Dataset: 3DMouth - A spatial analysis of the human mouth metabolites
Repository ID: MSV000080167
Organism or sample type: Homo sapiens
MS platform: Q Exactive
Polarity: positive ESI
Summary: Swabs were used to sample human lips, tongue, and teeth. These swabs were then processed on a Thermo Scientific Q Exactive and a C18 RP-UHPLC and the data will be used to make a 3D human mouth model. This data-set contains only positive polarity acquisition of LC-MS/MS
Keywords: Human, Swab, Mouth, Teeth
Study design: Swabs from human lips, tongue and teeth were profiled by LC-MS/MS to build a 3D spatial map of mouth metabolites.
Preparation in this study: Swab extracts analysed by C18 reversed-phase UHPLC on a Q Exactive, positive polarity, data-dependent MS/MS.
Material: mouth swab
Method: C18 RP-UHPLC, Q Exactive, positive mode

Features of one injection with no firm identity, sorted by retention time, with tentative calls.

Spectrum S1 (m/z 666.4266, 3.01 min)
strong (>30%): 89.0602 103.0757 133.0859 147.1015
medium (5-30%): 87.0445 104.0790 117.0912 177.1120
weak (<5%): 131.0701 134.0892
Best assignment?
[M+NH4]+ of C29H60O15, probably COCCOCCOCCOCCOCCOCCOCCOCCOCCOCCOCCOCCOCCOCCO. Likely class: Organooxygen compounds.
Fragment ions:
- 87.0445: C4H7O2+
- 89.0602: C4H9O2+
- 103.0757: C5H11O2+ (*CCOCCOC)
- 117.0912: C6H13O2+
- 131.0701: C6H11O3+
- 147.1015: C7H15O3+ (*CCOCCOCCOC)
- 177.1120: C8H17O4+
Ranked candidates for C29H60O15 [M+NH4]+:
- COCCOCCOCCOCCOCCOCCOCCOCCOCCOCCOCCOCCOCCOCCO (72%)
- something else (28%)

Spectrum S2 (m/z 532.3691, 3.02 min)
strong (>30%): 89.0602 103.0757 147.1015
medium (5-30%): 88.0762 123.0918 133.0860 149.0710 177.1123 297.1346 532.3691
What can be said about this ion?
Ion formula probably C24H54NO11+.
Fragment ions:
- 89.0602: C4H9O2+
- 103.0757: C5H11O2+
- 147.1015: C7H15O3+
- 177.1123: C8H17O4+
- 532.3691: C24H54NO11+ (precursor)
Ranked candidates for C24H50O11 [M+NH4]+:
- COCCOCCOCCOCCOCCOCCOCCOCCOCCOCCOC(C)C (38%)
- something else (62%)

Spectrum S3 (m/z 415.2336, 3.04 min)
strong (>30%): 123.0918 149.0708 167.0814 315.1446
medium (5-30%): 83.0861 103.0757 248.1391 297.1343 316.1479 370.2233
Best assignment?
Ion formula probably C22H31N4O4+.
Fragment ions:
- 83.0861: C6H11+
- 103.0757: C5H11O2+
- 123.0918: C7H11N2+
- 149.0708: C8H9N2O+
- 167.0814: C8H11N2O2+
- 248.1391: C13H18N3O2+
- 297.1343: C16H17N4O2+
- 315.1446: C16H19N4O3+

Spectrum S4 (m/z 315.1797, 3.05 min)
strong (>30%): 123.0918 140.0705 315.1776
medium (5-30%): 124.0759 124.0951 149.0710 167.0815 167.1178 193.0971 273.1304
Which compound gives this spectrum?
Ion formula C14H28NaO6+; adduct and structure open. Another ion of the same compound would help confirm this. Much of the strong signal is not assigned to this ion.

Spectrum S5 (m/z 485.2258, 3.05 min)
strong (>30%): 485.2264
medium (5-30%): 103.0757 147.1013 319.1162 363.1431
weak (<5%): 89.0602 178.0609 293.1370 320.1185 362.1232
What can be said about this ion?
Likely formula C25H30N6O3 ([M+Na]+, ion C25H30N6NaO3+). Another ion of the same compound would help confirm this.
Fragment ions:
- 103.0757: C5H11O2+
- 147.1013: C7H15O3+
- 485.2264: C25H30N6NaO3+ (precursor)

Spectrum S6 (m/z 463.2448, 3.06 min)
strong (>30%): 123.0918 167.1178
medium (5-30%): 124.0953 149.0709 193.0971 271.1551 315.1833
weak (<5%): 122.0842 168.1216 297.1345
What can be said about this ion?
Likely formula C25H30N6O3 ([M+H]+, ion C25H31N6O3+). Likely class: Benzene and substituted derivatives.
Fragment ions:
- 123.0918: C7H11N2+
- 149.0709: C8H9N2O+
- 167.1178: C9H15N2O+
- 193.0971: C10H13N2O2+
- 297.1345: C16H17N4O2+

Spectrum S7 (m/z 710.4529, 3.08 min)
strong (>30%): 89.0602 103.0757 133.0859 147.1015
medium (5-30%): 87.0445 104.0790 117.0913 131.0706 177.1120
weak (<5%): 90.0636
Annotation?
[M+NH4]+ of C31H64O16; best candidate, uncertain: COCCOCCOCCOCCOCCOCCOCCOCCOCCOCCOCCOCCOCCOCCOCCO. Likely class: Organooxygen compounds.
Fragment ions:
- 87.0445: C4H7O2+
- 89.0602: C4H9O2+
- 103.0757: C5H11O2+
- 117.0913: C6H13O2+
- 131.0706: C6H11O3+
- 147.1015: C7H15O3+
- 177.1120: C8H17O4+
Ranked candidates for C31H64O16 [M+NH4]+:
- COCCOCCOCCOCCOCCOCCOCCOCCOCCOCCOCCOCCOCCOCCOCCO (62%)
- something else (38%)

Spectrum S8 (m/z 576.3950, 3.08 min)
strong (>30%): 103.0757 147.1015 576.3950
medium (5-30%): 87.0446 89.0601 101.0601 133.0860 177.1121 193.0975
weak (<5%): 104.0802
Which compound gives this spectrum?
Likely formula C26H54O12 ([M+NH4]+, ion C26H58NO12+). Likely class: Organooxygen compounds.
Fragment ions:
- 87.0446: C4H7O2+
- 89.0601: C4H9O2+
- 101.0601: C5H9O2+
- 103.0757: C5H11O2+
- 147.1015: C7H15O3+
- 177.1121: C8H17O4+
- 576.3950: C26H58NO12+ (precursor)
Ranked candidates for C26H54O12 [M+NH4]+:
- COCCOCCOCCOCCOCCOCCOCCOCCOCCOCCOCCOC(C)C (47%)
- CCCOCCOCCOCCOCCOCCOCCOCCOCCOCCOCCOCCOC (10%)
- CCOCCOCCOCCOCCOCCOCCOCCOCCOCCOCCOCCOCC (3%)
- something else (40%)

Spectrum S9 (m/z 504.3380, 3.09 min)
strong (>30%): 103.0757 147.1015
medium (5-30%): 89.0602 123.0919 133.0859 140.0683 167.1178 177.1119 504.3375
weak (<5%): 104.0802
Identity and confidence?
Likely formula C22H46O11 ([M+NH4]+, ion C22H50NO11+). Likely class: Organooxygen compounds.
Fragment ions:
- 89.0602: C4H9O2+
- 103.0757: C5H11O2+
- 147.1015: C7H15O3+
- 177.1119: C8H17O4+
- 504.3375: C22H50NO11+ (precursor)
Ranked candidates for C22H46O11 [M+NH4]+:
- COCCOCCOCCOCCOCCOCCOCCOCCOCCOCCOC (27%)
- something else (73%)

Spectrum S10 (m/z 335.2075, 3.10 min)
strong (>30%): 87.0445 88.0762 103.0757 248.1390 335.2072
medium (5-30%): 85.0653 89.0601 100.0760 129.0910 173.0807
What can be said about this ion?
Likely formula C17H26N4O3 ([M+H]+, ion C17H27N4O3+). Likely class: Benzene and substituted derivatives. A better scan would help confirm this.
Fragment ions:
- 85.0653: C5H9O+
- 87.0445: C4H7O2+
- 88.0762: C4H10NO+
- 100.0760: C5H10NO+
- 103.0757: C5H11O2+
- 129.0910: C7H13O2+
- 248.1390: C13H18N3O2+ (C4H9NO lost)
- 335.2072: C17H27N4O3+ (precursor)

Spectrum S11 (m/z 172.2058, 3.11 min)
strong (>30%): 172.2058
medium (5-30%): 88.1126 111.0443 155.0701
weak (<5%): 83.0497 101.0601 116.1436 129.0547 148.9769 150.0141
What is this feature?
Neutral losses: C4H8 to 116.1436. Low-mass fragments fit 116.1436 C7H18N+, 88.1126 C5H14N+.

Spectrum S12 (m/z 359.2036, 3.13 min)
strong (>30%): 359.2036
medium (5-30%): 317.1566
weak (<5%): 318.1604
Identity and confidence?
Likely formula C16H32O7 ([M+Na]+, ion C16H32NaO7+). A better scan would help confirm this.
Fragment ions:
- 317.1566: C13H26NaO7+ (C3H6 lost)
- 359.2036: C16H32NaO7+ (precursor)
Ranked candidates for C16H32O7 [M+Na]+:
- C=CCOCCOCCOCCOCCOCCOCCOC (20%)
- something else (80%)

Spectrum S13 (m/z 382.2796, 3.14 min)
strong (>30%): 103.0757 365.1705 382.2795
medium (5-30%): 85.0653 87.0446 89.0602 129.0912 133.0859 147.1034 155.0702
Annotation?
Low-mass fragments fit 89.0602 C4H9O2+, 87.0446 C4H7O2+. Often a marker: 89.0602 (polyethylene glycol unit); isomers are possible.

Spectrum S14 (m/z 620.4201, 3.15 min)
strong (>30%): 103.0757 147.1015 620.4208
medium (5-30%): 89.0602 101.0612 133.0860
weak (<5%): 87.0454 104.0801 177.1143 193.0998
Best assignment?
Likely formula C28H58O13 ([M+NH4]+, ion C28H62NO13+). Likely class: Organooxygen compounds.
Fragment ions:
- 89.0602: C4H9O2+
- 101.0612: C5H9O2+
- 103.0757: C5H11O2+
- 147.1015: C7H15O3+
- 193.0998: C15H13+
- 620.4208: C28H62NO13+ (precursor)
Ranked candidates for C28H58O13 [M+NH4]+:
- COCCOCCOCCOCCOCCOCCOCCOCCOCCOCCOCCOCCOC(C)C (30%)
- CCCOCCOCCOCCOCCOCCOCCOCCOCCOCCOCCOCCOCCOC (13%)
- CCOCCOCCOCCOCCOCCOCCOCCOCCOCCOCCOCCOCCOCC (5%)
- something else (52%)

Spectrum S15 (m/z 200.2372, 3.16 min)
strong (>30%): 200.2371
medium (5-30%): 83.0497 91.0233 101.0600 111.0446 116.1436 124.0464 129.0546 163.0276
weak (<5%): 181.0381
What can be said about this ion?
Ion formula probably C13H30N+.

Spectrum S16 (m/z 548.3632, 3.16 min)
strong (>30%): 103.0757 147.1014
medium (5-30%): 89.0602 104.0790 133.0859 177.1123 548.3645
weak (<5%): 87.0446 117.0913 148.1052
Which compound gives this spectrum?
[M+NH4]+ of C24H50O12; best candidate, uncertain: COCCOCCOCCOCCOCCOCCOCCOCCOCCOCCOCCOC. Likely class: Organooxygen compounds.
Fragment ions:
- 89.0602: C4H9O2+
- 103.0757: C5H11O2+
- 147.1014: C7H15O3+
- 177.1123: C8H17O4+
- 548.3645: C24H54NO12+ (precursor)
Ranked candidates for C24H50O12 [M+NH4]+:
- COCCOCCOCCOCCOCCOCCOCCOCCOCCOCCOCCOC (56%)
- something else (44%)

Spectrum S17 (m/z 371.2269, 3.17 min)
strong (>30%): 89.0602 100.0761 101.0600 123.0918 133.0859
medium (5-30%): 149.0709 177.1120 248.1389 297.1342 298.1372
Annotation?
[M+H]+ of C16H34O9; best candidate, uncertain: Octaethylene glycol, OCCOCCOCCOCCOCCOCCOCCOCCO.
Fragment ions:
- 89.0602: C4H9O2+
- 101.0600: C5H9O2+
- 177.1120: C8H17O4+
Ranked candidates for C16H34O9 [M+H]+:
- Octaethylene glycol, OCCOCCOCCOCCOCCOCCOCCOCCO (54%)
- something else (46%)

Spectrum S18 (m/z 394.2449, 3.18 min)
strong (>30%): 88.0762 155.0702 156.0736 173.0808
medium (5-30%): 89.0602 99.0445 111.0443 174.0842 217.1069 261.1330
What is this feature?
Ion formula probably C18H36NO8+. A better scan would help confirm this.
Fragment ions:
- 88.0762: C4H10NO+
- 89.0602: C4H9O2+
- 99.0445: C5H7O2+
- 111.0443: C6H7O2+
- 217.1069: C10H17O5+
- 261.1330: C12H21O6+

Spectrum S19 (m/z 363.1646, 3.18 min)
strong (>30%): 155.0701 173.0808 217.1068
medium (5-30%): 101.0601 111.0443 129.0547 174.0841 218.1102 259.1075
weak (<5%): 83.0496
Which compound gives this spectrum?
[M+H]+ of C16H26O9; best candidate, uncertain: O=C(O)CCCCC(=O)OCCOCCOC(=O)CCCCC(=O)O. Likely class: Carboxylic acids and derivatives.
Fragment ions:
- 83.0496: C5H7O+
- 101.0601: C5H9O2+
- 111.0443: C6H7O2+
- 129.0547: C6H9O3+
- 217.1068: C10H17O5+
Ranked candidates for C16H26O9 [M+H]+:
- O=C(O)CCCCC(=O)OCCOCCOC(=O)CCCCC(=O)O (57%)
- something else (43%)

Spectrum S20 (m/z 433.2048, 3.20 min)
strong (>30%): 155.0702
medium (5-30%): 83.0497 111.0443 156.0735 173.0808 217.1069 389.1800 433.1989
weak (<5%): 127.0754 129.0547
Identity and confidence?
[M+H]+ of C20H32O10; best candidate, uncertain: 1,4,7,14,17,20-hexaoxacyclohexacosane-8,13,21,26-tetrone, O=C1CCCCC(=O)OCCOCCOC(=O)CCCCC(=O)OCCOCCO1. Likely class: Carboxylic acids and derivatives.
Fragment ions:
- 83.0497: C5H7O+
- 111.0443: C6H7O2+
- 127.0754: C7H11O2+
- 129.0547: C6H9O3+
- 217.1069: C10H17O5+
- 389.1800: C18H29O9+ (C2H4O lost)
Ranked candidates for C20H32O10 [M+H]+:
- 1,4,7,14,17,20-hexaoxacyclohexacosane-8,13,21,26-tetrone, O=C1CCCCC(=O)OCCOCCOC(=O)CCCCC(=O)OCCOCCO1 (67%)
- something else (33%)

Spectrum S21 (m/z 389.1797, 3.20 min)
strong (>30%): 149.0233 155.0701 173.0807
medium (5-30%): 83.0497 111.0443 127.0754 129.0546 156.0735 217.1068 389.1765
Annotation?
[M+H]+ of C18H28O9; best candidate, uncertain: 1,4,7,14,17-pentaoxacyclotricosane-8,13,18,23-tetrone, O=C1CCCCC(=O)OCCOC(=O)CCCCC(=O)OCCOCCO1.
Fragment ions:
- 83.0497: C5H7O+
- 111.0443: C6H7O2+
- 127.0754: C7H11O2+
- 129.0546: C6H9O3+
- 149.0233: C8H5O3+
- 217.1068: C10H17O5+
Ranked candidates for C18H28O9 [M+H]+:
- 1,4,7,14,17-pentaoxacyclotricosane-8,13,18,23-tetrone, O=C1CCCCC(=O)OCCOC(=O)CCCCC(=O)OCCOCCO1 (65%)
- something else (35%)

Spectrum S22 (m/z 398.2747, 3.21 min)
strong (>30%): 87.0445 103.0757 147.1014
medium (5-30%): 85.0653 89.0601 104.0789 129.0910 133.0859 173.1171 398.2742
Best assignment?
[M+NH4]+ of C18H36O8; best candidate, uncertain: C=CCOCCOCCOCCOCCOCCOCCOCCOC. Likely class: Organooxygen compounds.
Fragment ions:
- 85.0653: C5H9O+
- 87.0445: C4H7O2+
- 89.0601: C4H9O2+
- 103.0757: C5H11O2+
- 129.0910: C7H13O2+
- 147.1014: C7H15O3+
- 173.1171: C9H17O3+
- 398.2742: C18H40NO8+ (precursor)
Ranked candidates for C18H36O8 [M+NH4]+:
- C=CCOCCOCCOCCOCCOCCOCCOCCOC (69%)
- something else (31%)

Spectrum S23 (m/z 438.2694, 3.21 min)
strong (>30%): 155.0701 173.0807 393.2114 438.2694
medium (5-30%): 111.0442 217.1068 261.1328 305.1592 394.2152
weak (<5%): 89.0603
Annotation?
Neutral losses: C2H7N to 393.2114. Low-mass fragments fit 89.0603 C4H9O2+.

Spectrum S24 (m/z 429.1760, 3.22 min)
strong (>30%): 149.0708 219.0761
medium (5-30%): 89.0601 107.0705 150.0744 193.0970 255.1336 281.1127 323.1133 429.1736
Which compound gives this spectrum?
Ion formula probably C21H25N4O6+.
Fragment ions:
- 107.0705: C4H11O3+
- 149.0708: C8H9N2O+
- 193.0970: C10H13N2O2+
- 219.0761: C11H11N2O3+
- 281.1127: C13H17N2O5+
- 323.1133: C17H15N4O3+
- 429.1736: C21H25N4O6+ (precursor)
Ranked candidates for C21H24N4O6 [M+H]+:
- Cc1ccc(NC(=O)Nc2ccc(C)c(NC(=O)OCCOCCO)c2)cc1N=C=O (in silico) (14%)
- something else (86%)

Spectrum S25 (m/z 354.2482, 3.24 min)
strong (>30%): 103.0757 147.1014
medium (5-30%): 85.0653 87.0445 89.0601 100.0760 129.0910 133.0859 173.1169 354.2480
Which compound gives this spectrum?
Likely formula C16H32O7 ([M+NH4]+, ion C16H36NO7+). Likely class: Organooxygen compounds. A better scan would help confirm this.
Fragment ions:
- 85.0653: C5H9O+
- 87.0445: C4H7O2+
- 89.0601: C4H9O2+
- 103.0757: C5H11O2+
- 129.0910: C7H13O2+
- 147.1014: C7H15O3+
- 173.1169: C9H17O3+
- 354.2480: C16H36NO7+ (precursor)

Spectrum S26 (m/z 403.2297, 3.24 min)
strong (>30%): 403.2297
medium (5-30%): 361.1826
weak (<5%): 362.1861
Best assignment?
Likely formula C18H36O8 ([M+Na]+, ion C18H36NaO8+). Likely class: Organooxygen compounds. Another ion of the same compound would help confirm this.
Fragment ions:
- 361.1826: C15H30NaO8+ (C3H6 lost)
- 403.2297: C18H36NaO8+ (precursor)

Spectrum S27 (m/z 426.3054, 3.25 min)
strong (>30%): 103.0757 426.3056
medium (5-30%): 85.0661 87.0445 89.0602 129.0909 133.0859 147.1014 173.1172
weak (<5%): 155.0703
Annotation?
Low-mass fragments fit 89.0602 C4H9O2+, 87.0445 C4H7O2+. Often a marker: 89.0602 (polyethylene glycol unit); isomers are possible.

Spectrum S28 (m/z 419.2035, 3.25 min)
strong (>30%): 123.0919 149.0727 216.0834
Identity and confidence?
Ion formula C18H36KO8+; adduct and structure open. Another ion of the same compound would help confirm this.

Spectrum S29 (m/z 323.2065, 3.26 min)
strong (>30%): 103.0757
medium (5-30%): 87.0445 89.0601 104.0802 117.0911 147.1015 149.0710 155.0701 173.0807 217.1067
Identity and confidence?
Likely formula C15H30O7 ([M+H]+, ion C15H31O7+).
Fragment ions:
- 87.0445: C4H7O2+
- 89.0601: C4H9O2+
- 103.0757: C5H11O2+
- 117.0911: C6H13O2+
- 147.1015: C7H15O3+

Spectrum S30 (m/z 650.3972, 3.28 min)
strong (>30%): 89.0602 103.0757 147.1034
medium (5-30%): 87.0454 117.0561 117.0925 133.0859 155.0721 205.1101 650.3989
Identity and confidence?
Likely formula C28H56O15 ([M+NH4]+, ion C28H60NO15+). Likely class: Carboxylic acids and derivatives.
Fragment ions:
- 87.0454: C4H7O2+
- 89.0602: C4H9O2+
- 103.0757: C5H11O2+
- 117.0561: C5H9O3+
- 117.0925: C6H13O2+
- 147.1034: C7H15O3+
- 650.3989: C28H60NO15+ (precursor)
Ranked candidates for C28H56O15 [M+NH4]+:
- COCCOCCOCCOCCOCCOCCOCCOCCOCCOCCOCCOCCOCC(=O)OC (26%)
- COCCOCCOCCOCCOCCOCCOCCOCCOCCOCCOCCOCCOCCC(=O)O (21%)
- something else (53%)
